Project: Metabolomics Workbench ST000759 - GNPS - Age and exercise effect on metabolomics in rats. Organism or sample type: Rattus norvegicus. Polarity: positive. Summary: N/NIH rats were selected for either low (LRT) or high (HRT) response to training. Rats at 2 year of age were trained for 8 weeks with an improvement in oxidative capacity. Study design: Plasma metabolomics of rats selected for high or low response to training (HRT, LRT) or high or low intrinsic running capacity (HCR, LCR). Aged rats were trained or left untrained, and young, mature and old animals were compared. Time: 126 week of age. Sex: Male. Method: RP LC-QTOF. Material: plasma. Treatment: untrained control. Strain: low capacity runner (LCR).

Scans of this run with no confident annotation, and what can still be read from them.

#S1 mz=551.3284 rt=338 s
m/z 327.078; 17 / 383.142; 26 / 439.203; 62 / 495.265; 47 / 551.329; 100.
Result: Tentatively bis(2,4-ditert-butylphenyl) phenyl phosphate, CC(C)(C)c1ccc(OP(=O)(Oc2ccccc2)Oc2ccc(C(C)(C)C)cc2C(C)(C)C)c(C(C)(C)C)c1 (C34H47O4P, [M+H]+). Likely class: Organic phosphoric acids and derivatives. (p = 0.55).
Possible structures for C34H47O4P [M+H]+ (probability): bis(2,4-ditert-butylphenyl) phenyl phosphate, CC(C)(C)c1ccc(OP(=O)(Oc2ccccc2)Oc2ccc(C(C)(C)C)cc2C(C)(C)C)c(C(C)(C)C)c1: 0.55 | none of these: 0.45
Annotated peaks: m/z 327.078 C18H16O4P+ | m/z 383.142 C22H24O4P+ | m/z 439.203 C26H32O4P+ | m/z 495.265 C30H40O4P+ (C4H8 lost) | m/z 551.329 C34H48O4P+ (precursor)

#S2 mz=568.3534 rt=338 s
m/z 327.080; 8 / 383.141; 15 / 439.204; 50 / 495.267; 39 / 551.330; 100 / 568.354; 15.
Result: C34H51NO4P+; most likely C34H47O4P as [M+NH4]+. No structure assigned. (p = 0.90).
Possible structures for C34H47O4P [M+NH4]+ (probability): bis(2,4-ditert-butylphenyl) phenyl phosphate, CC(C)(C)c1ccc(OP(=O)(Oc2ccccc2)Oc2ccc(C(C)(C)C)cc2C(C)(C)C)c(C(C)(C)C)c1: 0.22 | CC(C)(C)c1ccc(OP(=O)(Oc2ccc(C(C)(C)C)cc2)Oc2ccc(C(C)(C)C)cc2C(C)(C)C)cc1 (in silico): 0.12 | none of these: 0.66
Annotated peaks: m/z 327.080 C18H16O4P+ | m/z 383.141 C22H24O4P+ | m/z 439.204 C26H32O4P+ | m/z 495.267 C30H40O4P+ (C4H11N lost) | m/z 551.330 C34H48O4P+ (NH3 lost) | m/z 568.354 C34H51NO4P+ (precursor)

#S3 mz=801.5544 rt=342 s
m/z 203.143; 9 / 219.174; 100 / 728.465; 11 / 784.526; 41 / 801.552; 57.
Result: Tentatively Irganox 3114, CC(C)(C)c1cc(Cn2c(=O)n(Cc3cc(C(C)(C)C)c(O)c(C(C)(C)C)c3)c(=O)n(Cc3cc(C(C)(C)C)c(O)c(C(C)(C)C)c3)c2=O)cc(C(C)(C)C)c1O (C48H69N3O6, [M+NH4]+). Likely class: Benzene and substituted derivatives. (p = 0.66).
Possible structures for C48H69N3O6 [M+NH4]+ (probability): Irganox 3114, CC(C)(C)c1cc(Cn2c(=O)n(Cc3cc(C(C)(C)C)c(O)c(C(C)(C)C)c3)c(=O)n(Cc3cc(C(C)(C)C)c(O)c(C(C)(C)C)c3)c2=O)cc(C(C)(C)C)c1O: 0.66 | none of these: 0.34
Annotated peaks: m/z 203.143 C14H19O+ | m/z 219.174 C15H23O+ | m/z 728.465 C44H62N3O6+ (C4H11N lost) | m/z 784.526 C48H70N3O6+ (NH3 lost) | m/z 801.552 C48H73N4O6+ (precursor)

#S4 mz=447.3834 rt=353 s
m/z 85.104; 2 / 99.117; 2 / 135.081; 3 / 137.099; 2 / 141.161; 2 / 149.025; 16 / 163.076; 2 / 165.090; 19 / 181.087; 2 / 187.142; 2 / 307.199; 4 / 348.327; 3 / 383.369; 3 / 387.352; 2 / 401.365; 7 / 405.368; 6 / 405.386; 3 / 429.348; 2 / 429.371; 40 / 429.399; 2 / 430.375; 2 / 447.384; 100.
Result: Best ion formula, uncertain: C29H51O3+. The call may need more than this one scan. (p = 0.54).
Possible structures for C29H50O3 [M+H]+ (probability): Tocopherylquinone, CC1=C(C)C(=O)C(CCC(C)(O)CCCC(C)CCCC(C)CCCC(C)C)=C(C)C1=O: 0.17 | Cc1c(O)c(C)c2c(c1CO)OC(C)(CCCC(C)CCCC(C)CCCC(C)C)CC2: 0.08 | Cc1c(C)c2c(c(C)c1O)CCC(C)(CCCC(C)CCCC(C)CCCC(C)(C)O)O2: 0.03 | CC1=C(C)C(C)(O)C(=O)C2=C1OC(C)(CCCC(C)CCCC(C)CCCC(C)C)CC2: 0.03 | none of these: 0.69
Annotated peaks: m/z 99.117 C7H15+ | m/z 135.081 C9H11O+ | m/z 163.076 C10H11O2+ | m/z 165.090 C10H13O2+ | m/z 181.087 C10H13O3+ | m/z 383.369 C28H47+ (CH2O2 + H2O lost) | m/z 429.371 C29H49O2+ (H2O lost) | m/z 447.384 C29H51O3+ (precursor)

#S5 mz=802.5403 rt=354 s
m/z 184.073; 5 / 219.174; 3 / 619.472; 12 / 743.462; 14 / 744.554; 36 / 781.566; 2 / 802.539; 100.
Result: Best ion formula, uncertain: C46H77NO8P+.

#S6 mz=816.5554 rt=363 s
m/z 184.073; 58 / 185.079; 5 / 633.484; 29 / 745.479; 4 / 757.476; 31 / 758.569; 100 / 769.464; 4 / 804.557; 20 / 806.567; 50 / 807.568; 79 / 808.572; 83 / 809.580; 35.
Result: Best ion formula, uncertain: C45H80NNaO8P+. This scan alone may not settle the call.

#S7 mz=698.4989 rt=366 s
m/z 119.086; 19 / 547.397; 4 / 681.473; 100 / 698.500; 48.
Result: Best ion formula, uncertain: C42H68NO7+. (p = 0.58).
Possible structures for C42H64O7 [M+NH4]+ (probability): CCCCCCCCCCCCCCCCCC(=O)OCC(O)C1OC(c2ccc(C)c(C)c2)OC2COC(c3ccc(C)c(C)c3)OC21: 0.14 | none of these: 0.86
Annotated peaks: m/z 119.086 C9H11+ | m/z 547.397 C33H55O6+ | m/z 681.473 C42H65O7+ (NH3 lost) | m/z 698.500 C42H68NO7+ (precursor)

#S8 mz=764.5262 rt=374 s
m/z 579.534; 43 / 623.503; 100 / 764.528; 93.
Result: The ion is C43H75NO8P+. This scan alone may not settle the call.

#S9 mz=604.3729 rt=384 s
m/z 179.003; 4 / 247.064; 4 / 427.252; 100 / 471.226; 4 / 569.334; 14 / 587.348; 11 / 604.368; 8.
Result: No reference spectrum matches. No confident formula. Neutral losses: NH3 to 587.348, H2O + NH3 to 569.334.

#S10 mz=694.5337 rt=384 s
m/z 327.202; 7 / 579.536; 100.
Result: Best ion formula, uncertain: C37H77NO8P+.

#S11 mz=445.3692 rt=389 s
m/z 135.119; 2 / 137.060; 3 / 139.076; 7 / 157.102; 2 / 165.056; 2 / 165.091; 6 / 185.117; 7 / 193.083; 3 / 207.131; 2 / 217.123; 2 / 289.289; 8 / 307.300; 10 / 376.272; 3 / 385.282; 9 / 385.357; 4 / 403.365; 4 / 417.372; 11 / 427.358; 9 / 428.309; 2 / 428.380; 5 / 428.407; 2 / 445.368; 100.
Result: Best ion formula, uncertain: C29H49O3+. (p = 0.81).
Possible structures for C29H48O3 [M+H]+ (probability): CCC(C(C)C)C(O)C(O)C(C)C1CCC2C3CC(=O)C4CC=CCC4(C)C3CCC12C: 0.15 | C=C1C(=CC=C2CCCC3(C)C2CCC3C(C)CCCC(O)(CC)CC)CC(O)CC1O: 0.05 | CCC(CCC(C)C1CCC2C3CCC4(OO)C=C(O)C=CC4(C)C3CCC12C)C(C)C: 0.04 | none of these: 0.76
Annotated peaks: m/z 137.060 C8H9O2+ | m/z 139.076 C8H11O2+ | m/z 157.102 C12H13+ | m/z 165.091 C10H13O2+ | m/z 185.117 C10H17O3+ | m/z 217.123 C14H17O2+ | m/z 289.289 C21H37+ | m/z 307.300 C21H39O+ | m/z 417.372 C28H49O2+ (CO lost) | m/z 427.358 C29H47O2+ (H2O lost) | m/z 445.368 C29H49O3+ (precursor)

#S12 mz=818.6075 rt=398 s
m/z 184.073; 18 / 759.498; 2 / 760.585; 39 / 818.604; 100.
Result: Best ion formula, uncertain: C48H85NO7P+. This scan alone may not settle the call.

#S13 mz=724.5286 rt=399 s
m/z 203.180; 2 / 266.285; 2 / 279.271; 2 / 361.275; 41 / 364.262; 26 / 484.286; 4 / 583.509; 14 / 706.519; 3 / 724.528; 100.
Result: A weak lead: PE O-36:5, C41H74NO7P, [M+H]+. (p = 0.59).
Annotated peaks: m/z 203.180 C15H23+ | m/z 266.285 C18H36N+ | m/z 279.271 C19H35O+ | m/z 361.275 C23H37O3+ | m/z 484.286 C25H43NO6P+ | m/z 583.509 C39H67O3+ | m/z 706.519 C41H73NO6P+ (H2O lost) | m/z 724.528 C41H75NO7P+ (precursor)

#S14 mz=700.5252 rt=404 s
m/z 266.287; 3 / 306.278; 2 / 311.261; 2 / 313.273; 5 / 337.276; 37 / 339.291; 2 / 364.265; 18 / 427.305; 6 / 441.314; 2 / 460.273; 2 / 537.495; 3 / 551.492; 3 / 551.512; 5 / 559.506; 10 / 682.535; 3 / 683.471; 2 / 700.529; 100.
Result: A weak lead: PE O-34:3, C39H74NO7P, [M+H]+. (p = 0.55).
Annotated peaks: m/z 266.287 C18H36N+ | m/z 313.273 C19H37O3+ | m/z 337.276 C21H37O3+ | m/z 339.291 C21H39O3+ | m/z 364.265 C25H34NO+ | m/z 441.314 C25H46O4P+ | m/z 559.506 C37H67O3+ | m/z 700.529 C39H75NO7P+ (precursor)

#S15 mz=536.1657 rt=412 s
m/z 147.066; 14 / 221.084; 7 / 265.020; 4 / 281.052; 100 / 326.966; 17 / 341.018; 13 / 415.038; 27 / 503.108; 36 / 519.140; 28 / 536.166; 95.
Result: Reads as siloxane background ion. (p = 0.95)

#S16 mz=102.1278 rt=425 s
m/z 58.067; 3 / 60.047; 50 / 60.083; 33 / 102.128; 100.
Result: Best ion formula, uncertain: C6H16N+.

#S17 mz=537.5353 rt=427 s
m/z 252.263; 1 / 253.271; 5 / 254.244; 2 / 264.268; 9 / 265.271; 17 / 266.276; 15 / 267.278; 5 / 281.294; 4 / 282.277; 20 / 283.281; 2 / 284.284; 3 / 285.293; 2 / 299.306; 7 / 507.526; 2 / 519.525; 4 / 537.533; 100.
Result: Best ion formula, uncertain: C34H69N2O2+.

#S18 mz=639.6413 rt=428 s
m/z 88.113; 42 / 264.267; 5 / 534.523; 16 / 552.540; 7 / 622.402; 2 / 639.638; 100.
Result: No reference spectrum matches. Candidate ion formulas, none certain: C40H83N2O3+ (score 0.46, explains 56%). By mass alone: 88.113 C5H14N+.

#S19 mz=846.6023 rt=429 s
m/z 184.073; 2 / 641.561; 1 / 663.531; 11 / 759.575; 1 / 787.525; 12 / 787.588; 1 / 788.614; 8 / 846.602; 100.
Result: Best ion formula, uncertain: C47H86NNaO8P+.
Annotated peaks: m/z 787.525 C44H77NaO8P+ (C3H9N lost) | m/z 846.602 C47H86NNaO8P+ (precursor)

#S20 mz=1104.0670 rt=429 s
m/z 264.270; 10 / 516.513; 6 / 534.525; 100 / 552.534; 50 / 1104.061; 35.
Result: Best ion formula, uncertain: C70H139N2O6+. Some main peaks are unassigned, so the spectrum may be mixed.

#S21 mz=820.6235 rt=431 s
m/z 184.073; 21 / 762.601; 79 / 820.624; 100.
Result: Best ion formula, uncertain: C48H87NO7P+. This scan alone may not settle the call.

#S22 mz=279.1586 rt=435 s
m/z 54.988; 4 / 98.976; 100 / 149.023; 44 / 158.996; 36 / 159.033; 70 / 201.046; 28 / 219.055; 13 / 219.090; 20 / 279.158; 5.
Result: Likely calcium adduct ion: CaC10H27N2O4+. (p = 0.73)
